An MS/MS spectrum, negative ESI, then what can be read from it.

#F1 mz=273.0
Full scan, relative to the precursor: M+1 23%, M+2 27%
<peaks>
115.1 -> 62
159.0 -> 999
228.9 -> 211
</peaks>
Reads as inorganic or metal-containing ion. This scan alone may not settle the call. Confidence 0.78. RT 5.0 min. Collision energy 35.

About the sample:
Listed for the study as a whole: Jatropha curcas, blank sample
Instrument: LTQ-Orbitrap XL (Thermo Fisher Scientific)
Sample metadata: tissue: fruit; isolate: KDRI2022_SE15_JC0004; dev stage: stage 4
Title: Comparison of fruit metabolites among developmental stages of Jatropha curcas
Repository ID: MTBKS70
